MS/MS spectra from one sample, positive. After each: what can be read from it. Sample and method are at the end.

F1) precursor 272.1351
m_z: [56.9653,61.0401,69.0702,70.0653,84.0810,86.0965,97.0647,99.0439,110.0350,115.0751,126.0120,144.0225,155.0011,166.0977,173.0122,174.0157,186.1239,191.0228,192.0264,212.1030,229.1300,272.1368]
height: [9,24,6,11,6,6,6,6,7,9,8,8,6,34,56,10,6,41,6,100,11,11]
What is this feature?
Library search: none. Formula: undetermined. Losses from the precursor: HNCO to 229.1300. Small ions: 110.0350 C4H4N3O+, 99.0439 C5H7O2+, 97.0647 C6H9O+, 86.0965 C5H12N+, 70.0653 C4H8N+, 69.0702 C5H9+. It comes off at 0.5 min.

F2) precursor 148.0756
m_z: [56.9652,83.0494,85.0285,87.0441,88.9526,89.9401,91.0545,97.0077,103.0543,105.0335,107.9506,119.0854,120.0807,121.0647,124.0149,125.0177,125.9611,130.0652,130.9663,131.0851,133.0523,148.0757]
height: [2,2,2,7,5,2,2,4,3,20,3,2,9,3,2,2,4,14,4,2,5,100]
ann: [null,"C5H7O+",null,null,null,null,"C7H7+",null,"C8H7+","C7H5O+",null,null,"C8H10N+","C8H9O+",null,null,null,"C9H8N+",null,null,"C8H7NO+•","precursor"]
What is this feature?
Ion C9H10NO+, likely [M+H]+ of C9H9NO; structure open. Confidence 0.89. It comes off at 1.0 min.
Chance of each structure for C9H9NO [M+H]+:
  3-methyl-1H-indol-2-ol, Cc1c(O)[nH]c2ccccc12 (20%)
  something else (80%)

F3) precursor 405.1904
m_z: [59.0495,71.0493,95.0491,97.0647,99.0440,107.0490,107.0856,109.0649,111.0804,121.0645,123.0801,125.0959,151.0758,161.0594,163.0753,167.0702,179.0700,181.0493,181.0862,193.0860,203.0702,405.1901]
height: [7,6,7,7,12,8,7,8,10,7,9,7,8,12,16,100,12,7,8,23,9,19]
ann: ["C3H7O+","C4H7O+","C6H7O+","C6H9O+","C5H7O2+","C7H7O+","C8H11+","C7H9O+","C7H11O+","C8H9O+","C8H11O+","C8H13O+","C9H11O2+","C10H9O2+","C10H11O2+","C9H11O3+","C10H11O3+","C9H9O4+","C10H13O3+","C11H13O3+","C12H11O3+","precursor"]
Annotation?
Ion C22H29O7+, likely [M+H]+ of C22H28O7; structure open. Confidence 0.84. It comes off at 2.2 min.

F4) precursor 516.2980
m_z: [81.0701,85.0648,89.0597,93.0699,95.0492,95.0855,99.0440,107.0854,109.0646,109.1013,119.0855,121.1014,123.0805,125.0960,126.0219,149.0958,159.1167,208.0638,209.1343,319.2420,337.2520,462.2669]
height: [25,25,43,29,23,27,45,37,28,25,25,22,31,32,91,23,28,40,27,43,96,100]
ann: ["C6H9+","C5H9O+",null,"C7H9+","C6H7O+","C7H11+","C5H7O2+","C8H11+","C7H9O+","C8H13+","C9H11+","C9H13+","C8H11O+","C8H13O+","C2H8NO3S+","C10H13O+","C12H15+","C7H14NO4S+",null,"C24H31+","C24H33O+","C26H40NO4S+"]
Identity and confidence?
[M+H]+ of C26H45NO7S; probably Taurocholic acid, CC(CCC(=O)NCCS(=O)(=O)O)C1CCC2C3C(O)CC4CC(O)CCC4(C)C3CC(O)C12C or a near isomer. Class: Steroids and steroid derivatives. Confidence 0.74. It comes off at 3.0 min.
Chance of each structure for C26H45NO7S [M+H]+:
  CC(CCC(=O)NCCS(=O)(=O)O)C1CCC2C3(O)CCC4CC(O)CCC4(C)C3CC(O)C12C (7%)
  Taurocholic acid, CC(CCC(=O)NCCS(=O)(=O)O)C1CCC2C3C(O)CC4CC(O)CCC4(C)C3CC(O)C12C (6%)
  taurohyocholic acid, CC(CCC(=O)NCCS(=O)(=O)O)C1CCC2C3C(O)C(O)C4CC(O)CCC4(C)C3CCC12C (5%)
  something else (82%)

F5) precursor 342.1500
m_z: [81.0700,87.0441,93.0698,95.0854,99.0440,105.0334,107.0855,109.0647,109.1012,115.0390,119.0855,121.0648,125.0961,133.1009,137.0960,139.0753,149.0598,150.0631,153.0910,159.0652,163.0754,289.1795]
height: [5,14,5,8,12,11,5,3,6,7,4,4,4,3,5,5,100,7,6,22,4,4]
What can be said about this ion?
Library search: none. Ranked ion formulas (unconfirmed): C11H24N3O9+ (97% of fragment height). Small ions: 115.0390 C5H7O3+, 109.1012 C8H13+, 107.0855 C8H11+, 99.0440 C5H7O2+, 95.0854 C7H11+, 87.0441 C4H7O2+, 81.0700 C6H9+. It comes off at 3.4 min.

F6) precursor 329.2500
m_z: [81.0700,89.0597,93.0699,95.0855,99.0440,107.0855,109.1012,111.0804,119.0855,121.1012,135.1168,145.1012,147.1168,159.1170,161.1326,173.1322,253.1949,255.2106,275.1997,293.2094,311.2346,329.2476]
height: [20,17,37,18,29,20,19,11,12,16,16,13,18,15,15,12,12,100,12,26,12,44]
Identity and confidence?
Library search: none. Formula: undetermined. Small ions: 121.1012 C9H13+, 119.0855 C9H11+, 111.0804 C7H11O+, 109.1012 C8H13+, 107.0855 C8H11+, 99.0440 C5H7O2+, 95.0855 C7H11+, 93.0699 C7H9+, 89.0597 C4H9O2+, 81.0700 C6H9+. Possible markers: 89.0597 (polyethylene glycol unit). It comes off at 3.6 min.

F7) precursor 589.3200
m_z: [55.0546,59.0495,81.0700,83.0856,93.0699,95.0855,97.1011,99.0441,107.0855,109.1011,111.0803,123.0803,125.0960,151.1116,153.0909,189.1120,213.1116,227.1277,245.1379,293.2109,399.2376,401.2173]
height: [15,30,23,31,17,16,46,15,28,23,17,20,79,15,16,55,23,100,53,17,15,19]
ann: ["C4H7+","C3H7O+","C6H9+","C6H11+","C7H9+","C7H11+","C7H13+","C5H7O2+","C8H11+","C8H13+","C7H11O+","C8H11O+","C8H13O+","C10H15O+","C9H13O2+","C9H17O4+","C11H17O4+","C12H19O4+","C12H21O5+","C18H29O3+","C21H35O7+","C20H33O8+"]
Identity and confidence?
Ion formula probably C29H49O12+. Another ion of the same compound would help confirm this. Confidence 0.77. It comes off at 3.7 min.

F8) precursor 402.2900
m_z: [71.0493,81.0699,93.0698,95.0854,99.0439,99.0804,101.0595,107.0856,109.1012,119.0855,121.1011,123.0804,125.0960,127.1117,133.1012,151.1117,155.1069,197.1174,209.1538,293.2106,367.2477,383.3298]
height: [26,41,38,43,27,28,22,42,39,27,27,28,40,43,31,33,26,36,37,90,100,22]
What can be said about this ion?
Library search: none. Formula: undetermined. Small ions: 155.1069 C9H15O2+, 151.1117 C10H15O+, 133.1012 C10H13+, 127.1117 C8H15O+, 125.0960 C8H13O+, 123.0804 C8H11O+, 121.1011 C9H13+, 119.0855 C9H11+, 109.1012 C8H13+, 107.0856 C8H11+, 99.0804 C6H11O+, 99.0439 C5H7O2+, 95.0854 C7H11+, 93.0698 C7H9+, 81.0699 C6H9+, 71.0493 C4H7O+. It comes off at 4.0 min.

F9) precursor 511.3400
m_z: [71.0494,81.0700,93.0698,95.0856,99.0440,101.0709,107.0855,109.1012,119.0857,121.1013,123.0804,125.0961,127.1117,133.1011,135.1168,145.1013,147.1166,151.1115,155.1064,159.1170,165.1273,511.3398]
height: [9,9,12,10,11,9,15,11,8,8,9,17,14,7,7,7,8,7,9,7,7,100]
ann: ["C4H7O+","C6H9+","C7H9+","C7H11+","C5H7O2+",null,"C8H11+","C8H13+","C9H11+","C9H13+","C8H11O+","C8H13O+","C8H15O+","C10H13+","C10H15+","C11H13+","C11H15+","C10H15O+","C9H15O2+","C12H15+","C11H17O+","precursor"]
Identity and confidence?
Ion formula probably C30H48NaO5+. Another ion of the same compound would help confirm this. Confidence 0.89. It comes off at 4.2 min.

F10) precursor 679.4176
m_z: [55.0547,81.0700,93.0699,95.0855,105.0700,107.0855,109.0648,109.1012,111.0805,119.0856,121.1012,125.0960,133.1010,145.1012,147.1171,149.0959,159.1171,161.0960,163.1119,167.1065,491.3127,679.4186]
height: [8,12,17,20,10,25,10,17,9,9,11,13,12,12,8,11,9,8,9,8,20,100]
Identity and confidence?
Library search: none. Ranked ion formulas (unconfirmed): C34H64O11P+ (100% of fragment height); C39H60NaO8+ (100% of fragment height); C36H59N2O10+ (100% of fragment height). Small ions: 163.1119 C11H15O+, 159.1171 C12H15+, 149.0959 C10H13O+, 147.1171 C11H15+, 145.1012 C11H13+, 133.1010 C10H13+, 125.0960 C8H13O+, 121.1012 C9H13+, 119.0856 C9H11+, 111.0805 C7H11O+, 109.1012 C8H13+, 109.0648 C7H9O+, 107.0855 C8H11+, 105.0700 C8H9+, 95.0855 C7H11+, 93.0699 C7H9+, 81.0700 C6H9+, 55.0547 C4H7+. It comes off at 4.2 min.

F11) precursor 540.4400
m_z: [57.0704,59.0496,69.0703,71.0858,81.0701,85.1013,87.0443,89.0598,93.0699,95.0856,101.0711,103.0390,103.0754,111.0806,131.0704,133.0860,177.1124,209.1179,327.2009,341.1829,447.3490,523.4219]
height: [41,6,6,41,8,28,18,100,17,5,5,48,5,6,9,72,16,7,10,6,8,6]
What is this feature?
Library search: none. Formula: undetermined. Small ions: 133.0860 C6H13O3+, 131.0704 C6H11O3+, 111.0806 C7H11O+, 103.0754 C5H11O2+, 103.0390 C4H7O3+, 93.0699 C7H9+, 89.0598 C4H9O2+, 87.0443 C4H7O2+, 85.1013 C6H13+, 81.0701 C6H9+, 71.0858 C5H11+, 69.0703 C5H9+, 59.0496 C3H7O+, 57.0704 C4H9+. Possible markers: 133.0860 (polyethylene glycol unit), 89.0598 (polyethylene glycol unit). It comes off at 5.1 min.

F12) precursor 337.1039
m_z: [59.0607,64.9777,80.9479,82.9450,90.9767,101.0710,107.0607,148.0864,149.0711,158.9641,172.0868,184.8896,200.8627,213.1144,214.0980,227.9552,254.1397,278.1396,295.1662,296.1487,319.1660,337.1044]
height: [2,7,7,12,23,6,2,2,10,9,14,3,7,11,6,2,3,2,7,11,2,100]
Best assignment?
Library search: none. Formula: undetermined. Small ions: 172.0868 C10H10N3+, 148.0864 C8H10N3+, 107.0607 C6H7N2+, 101.0710 C4H9N2O+, 59.0607 C2H7N2+. It comes off at 8.2 min.

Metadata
Source given for the study: environmental samples
Mass spectrometer: Q Exactive
Preparation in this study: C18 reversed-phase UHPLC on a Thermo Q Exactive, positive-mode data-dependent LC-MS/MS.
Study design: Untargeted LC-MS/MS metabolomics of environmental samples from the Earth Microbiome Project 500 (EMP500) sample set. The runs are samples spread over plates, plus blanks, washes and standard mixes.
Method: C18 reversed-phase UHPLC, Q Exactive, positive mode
Project: EMP 500 Metabolomics
Keywords: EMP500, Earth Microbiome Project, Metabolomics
